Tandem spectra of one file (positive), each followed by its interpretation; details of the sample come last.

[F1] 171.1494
Large (over 15%) at m/z 171.1492 [C9H19N2O+ precursor] 89.0709 [C3H9N2O+ (loss of C6H10)] 83.0855 [C6H11+ (loss of C3H8N2O)] 72.0444 [C3H6NO+ (loss of C6H13N)].
Small (up to 15%) at m/z 148.9777 126.0660 99.0550 93.0573 92.0494 55.0546 [C4H7+].
Assignment: Ion C9H19N2O+, likely [M+H]+ of C9H18N2O; structure open. Estimated probability 0.90. Retention 11.6 min.
Ranked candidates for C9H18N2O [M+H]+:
  3-Cyclohexyl-1,1-dimethylurea, CN(C)C(=O)NC1CCCCC1 (28%)
  not listed (72%)

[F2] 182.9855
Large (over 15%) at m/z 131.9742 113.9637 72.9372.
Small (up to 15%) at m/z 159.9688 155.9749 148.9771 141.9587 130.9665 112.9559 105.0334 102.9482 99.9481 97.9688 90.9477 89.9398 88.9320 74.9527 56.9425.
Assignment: Reads as inorganic or metal-containing ion. Estimated probability 0.80. Retention 11.7 min.

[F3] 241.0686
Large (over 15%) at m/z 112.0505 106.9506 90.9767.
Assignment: Tentative composition C9H14NaO6+. Another ion of the same compound would help confirm this. Much of the strong signal is not assigned to this ion. Retention 11.8 min.

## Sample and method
Source: Mus musculus
Preparation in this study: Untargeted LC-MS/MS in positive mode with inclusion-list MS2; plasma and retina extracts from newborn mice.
Method: positive mode LC-MS/MS
Project: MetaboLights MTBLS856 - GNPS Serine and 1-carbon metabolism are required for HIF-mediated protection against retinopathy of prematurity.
Keywords: GNPS Metabolomics MetaboLights
